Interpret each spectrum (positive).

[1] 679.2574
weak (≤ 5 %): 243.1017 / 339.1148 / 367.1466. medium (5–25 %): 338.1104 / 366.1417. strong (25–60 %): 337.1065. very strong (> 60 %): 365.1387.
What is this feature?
Ranked ion formulas (unconfirmed): C33H43O15+ (100% of fragment height); C31H44NaO15+ (100% of fragment height). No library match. Retention time: 6.1 min.

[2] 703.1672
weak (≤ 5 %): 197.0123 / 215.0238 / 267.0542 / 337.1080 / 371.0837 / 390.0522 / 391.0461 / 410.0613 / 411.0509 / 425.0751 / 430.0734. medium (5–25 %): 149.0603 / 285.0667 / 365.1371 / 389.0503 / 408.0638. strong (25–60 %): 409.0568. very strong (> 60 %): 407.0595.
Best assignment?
Ranked ion formulas (unconfirmed): C28H35N2O17S+ (100% of fragment height). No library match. Retention time: 6.1 min.

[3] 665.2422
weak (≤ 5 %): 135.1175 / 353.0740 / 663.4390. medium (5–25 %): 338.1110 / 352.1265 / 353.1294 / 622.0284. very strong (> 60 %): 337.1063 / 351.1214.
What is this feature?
Ranked ion formulas (unconfirmed): C32H41O15+ (88% of fragment height); C30H42NaO15+ (88% of fragment height). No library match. Retention time: 6.4 min.

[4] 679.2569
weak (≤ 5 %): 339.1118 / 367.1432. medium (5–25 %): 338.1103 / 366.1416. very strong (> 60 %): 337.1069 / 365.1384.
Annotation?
Tentative composition C38H40NaO10+. Another ion of the same compound would help confirm this. Retention time: 6.6 min.

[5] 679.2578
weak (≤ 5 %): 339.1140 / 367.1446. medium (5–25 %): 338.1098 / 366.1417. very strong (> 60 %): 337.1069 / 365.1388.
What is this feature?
Ranked ion formulas (unconfirmed): C33H43O15+ (100% of fragment height). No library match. Retention time: 6.6 min.

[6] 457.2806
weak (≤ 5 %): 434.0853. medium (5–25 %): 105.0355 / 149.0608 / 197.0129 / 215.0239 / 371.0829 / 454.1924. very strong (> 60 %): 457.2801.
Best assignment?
Ion formula C22H42NaO8+; adduct and structure open. Another ion of the same compound would help confirm this. Retention time: 6.7 min.

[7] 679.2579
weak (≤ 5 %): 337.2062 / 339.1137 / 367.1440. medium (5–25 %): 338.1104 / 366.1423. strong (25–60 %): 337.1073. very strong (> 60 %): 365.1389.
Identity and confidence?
Ranked ion formulas (unconfirmed): C33H43O15+ (96% of fragment height). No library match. Retention time: 6.7 min.

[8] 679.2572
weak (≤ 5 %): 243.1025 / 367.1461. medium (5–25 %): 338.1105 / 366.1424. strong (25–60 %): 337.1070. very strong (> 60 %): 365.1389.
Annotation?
Ranked ion formulas (unconfirmed): C33H43O15+ (100% of fragment height). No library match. Retention time: 6.8 min.

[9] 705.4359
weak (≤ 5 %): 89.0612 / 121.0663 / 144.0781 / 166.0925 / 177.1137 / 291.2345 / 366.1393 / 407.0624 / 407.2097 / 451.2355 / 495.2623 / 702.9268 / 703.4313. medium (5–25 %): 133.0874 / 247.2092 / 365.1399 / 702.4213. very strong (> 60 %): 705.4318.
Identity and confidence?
By mass alone: 89.0612 C4H9O2+. Often a marker: 89.0612 (polyethylene glycol unit); isomers are possible. No formula scored well. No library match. Retention time: 7.0 min.

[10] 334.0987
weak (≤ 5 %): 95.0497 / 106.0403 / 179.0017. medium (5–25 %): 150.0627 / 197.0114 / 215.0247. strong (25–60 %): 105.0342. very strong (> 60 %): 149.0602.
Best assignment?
No formula scored well. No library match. Retention time: 7.1 min.

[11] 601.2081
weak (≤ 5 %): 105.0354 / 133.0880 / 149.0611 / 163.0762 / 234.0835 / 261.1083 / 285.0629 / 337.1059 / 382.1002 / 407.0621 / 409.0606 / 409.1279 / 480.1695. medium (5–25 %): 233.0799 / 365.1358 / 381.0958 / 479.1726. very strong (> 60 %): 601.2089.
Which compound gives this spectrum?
No formula scored well. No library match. Retention time: 7.2 min.

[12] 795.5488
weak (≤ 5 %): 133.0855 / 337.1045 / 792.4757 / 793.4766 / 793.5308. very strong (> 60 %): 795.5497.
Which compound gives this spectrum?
Tentative composition C39H80NaO14+. Another ion of the same compound would help confirm this. Retention time: 7.2 min.

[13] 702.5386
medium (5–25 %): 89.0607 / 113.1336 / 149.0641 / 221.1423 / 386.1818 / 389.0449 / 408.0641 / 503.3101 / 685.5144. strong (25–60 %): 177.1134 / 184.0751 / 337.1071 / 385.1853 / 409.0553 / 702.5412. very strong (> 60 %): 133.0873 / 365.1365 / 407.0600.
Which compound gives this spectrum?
Neutral losses: NH3 to 685.5144. By mass alone: 113.1336 C8H17+, 89.0607 C4H9O2+. Often a marker: 89.0607 (polyethylene glycol unit); isomers are possible. No formula scored well. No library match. Retention time: 7.3 min.

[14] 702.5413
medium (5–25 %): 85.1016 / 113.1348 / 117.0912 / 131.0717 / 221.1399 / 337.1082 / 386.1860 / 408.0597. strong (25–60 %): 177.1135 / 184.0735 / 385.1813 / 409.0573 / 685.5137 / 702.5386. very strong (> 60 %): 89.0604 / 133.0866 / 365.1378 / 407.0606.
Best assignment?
Neutral losses: NH3 to 685.5137. By mass alone: 89.0604 C4H9O2+, 85.1016 C6H13+. Often a marker: 89.0604 (polyethylene glycol unit); isomers are possible. No formula scored well. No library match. Retention time: 7.3 min.

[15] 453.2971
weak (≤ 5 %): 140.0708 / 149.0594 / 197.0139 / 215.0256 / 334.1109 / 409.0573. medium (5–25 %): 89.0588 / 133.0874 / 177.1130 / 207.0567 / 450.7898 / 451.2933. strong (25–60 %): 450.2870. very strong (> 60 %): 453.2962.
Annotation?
Ion formula C27H42NaO4+; adduct and structure open. Another ion of the same compound would help confirm this. Retention time: 7.3 min.

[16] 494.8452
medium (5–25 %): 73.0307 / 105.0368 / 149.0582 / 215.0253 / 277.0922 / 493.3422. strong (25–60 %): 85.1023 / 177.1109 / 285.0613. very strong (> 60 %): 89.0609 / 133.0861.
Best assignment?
By mass alone: 89.0609 C4H9O2+, 85.1023 C6H13+. Often a marker: 89.0609 (polyethylene glycol unit); isomers are possible. No formula scored well. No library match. Retention time: 7.3 min.

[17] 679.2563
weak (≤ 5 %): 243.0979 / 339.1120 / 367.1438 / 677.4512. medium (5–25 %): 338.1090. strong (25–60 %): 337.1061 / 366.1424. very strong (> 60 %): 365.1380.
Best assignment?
Ranked ion formulas (unconfirmed): C31H44NaO15+ (94% of fragment height). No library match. Retention time: 7.3 min.

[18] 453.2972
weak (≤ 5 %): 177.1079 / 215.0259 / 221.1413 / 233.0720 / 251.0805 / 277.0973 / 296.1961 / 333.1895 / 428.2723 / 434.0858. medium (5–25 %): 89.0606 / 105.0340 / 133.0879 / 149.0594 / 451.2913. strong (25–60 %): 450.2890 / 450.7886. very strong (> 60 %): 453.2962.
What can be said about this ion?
Tentative composition C27H42NaO4+. Another ion of the same compound would help confirm this. Retention time: 7.4 min.

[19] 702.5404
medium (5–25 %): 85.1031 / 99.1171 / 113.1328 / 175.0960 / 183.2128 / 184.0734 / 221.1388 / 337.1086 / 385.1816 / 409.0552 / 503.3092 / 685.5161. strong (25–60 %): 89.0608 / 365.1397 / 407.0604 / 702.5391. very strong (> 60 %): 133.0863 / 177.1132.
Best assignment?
Neutral losses: NH3 to 685.5161. Tentative composition C35H76NO12+. Retention time: 7.4 min.
Candidates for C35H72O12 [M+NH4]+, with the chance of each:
CCCCCCCCCCCCCOCCOCCOCCOCCOCCOCCOCCOCCOCCOCCOCCO, p=34%
CC(C)CCCCCCCCCCOCCOCCOCCOCCOCCOCCOCCOCCOCCOCCOCCO, p=4%
something else, p=62%

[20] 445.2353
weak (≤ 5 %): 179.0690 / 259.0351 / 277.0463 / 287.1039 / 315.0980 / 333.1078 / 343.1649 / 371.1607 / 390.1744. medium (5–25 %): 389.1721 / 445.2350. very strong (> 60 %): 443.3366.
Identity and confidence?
Tentative composition C20H39NaO7P+. A better scan would help confirm this. Much of the strong signal is not assigned to this ion. Retention time: 7.5 min.

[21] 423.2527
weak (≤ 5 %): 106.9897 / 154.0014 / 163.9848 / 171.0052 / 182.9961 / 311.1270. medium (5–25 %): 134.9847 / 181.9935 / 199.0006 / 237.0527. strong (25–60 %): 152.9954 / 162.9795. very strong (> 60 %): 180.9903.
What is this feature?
Tentatively dibutyl 2-dibutoxyphosphorylbutanedioate, CCCCOC(=O)CC(C(=O)OCCCC)P(=O)(OCCCC)OCCCC (C20H39O7P, [M+H]+). A better scan would help confirm this. Retention time: 7.5 min.
Candidates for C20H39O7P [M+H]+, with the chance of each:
dibutyl 2-dibutoxyphosphorylbutanedioate, CCCCOC(=O)CC(C(=O)OCCCC)P(=O)(OCCCC)OCCCC, p=58%
something else, p=42%

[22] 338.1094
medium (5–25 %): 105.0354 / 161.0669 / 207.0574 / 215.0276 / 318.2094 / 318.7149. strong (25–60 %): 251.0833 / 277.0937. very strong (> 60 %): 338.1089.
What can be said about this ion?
Tentative composition C18H18NaO5+. The selected precursor is its M+1 isotope peak. Retention time: 7.5 min.

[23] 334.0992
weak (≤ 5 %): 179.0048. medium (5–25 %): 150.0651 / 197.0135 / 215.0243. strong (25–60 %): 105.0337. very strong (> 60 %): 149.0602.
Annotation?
No formula scored well. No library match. Retention time: 7.7 min.

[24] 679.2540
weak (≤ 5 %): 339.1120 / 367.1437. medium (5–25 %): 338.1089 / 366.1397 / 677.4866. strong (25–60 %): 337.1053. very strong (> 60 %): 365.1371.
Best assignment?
Ranked ion formulas (unconfirmed): C40H39O10+ (87% of fragment height). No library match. Retention time: 7.9 min.

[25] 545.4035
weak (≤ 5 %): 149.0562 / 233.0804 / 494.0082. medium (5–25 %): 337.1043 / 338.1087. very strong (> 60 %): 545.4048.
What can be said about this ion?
Tentative composition C28H58NaO8+. Another ion of the same compound would help confirm this. Retention time: 7.9 min.

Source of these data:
Organism: Homo sapiens
Acquired on: maXis
Study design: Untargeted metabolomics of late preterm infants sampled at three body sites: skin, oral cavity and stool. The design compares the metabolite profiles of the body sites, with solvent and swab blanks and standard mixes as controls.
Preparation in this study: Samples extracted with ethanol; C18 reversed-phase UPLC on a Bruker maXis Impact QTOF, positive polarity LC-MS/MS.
Method: C18 RP-UPLC maXis Impact positive mode
Material: feces
Clinical group: healthy late preterm infant
Repository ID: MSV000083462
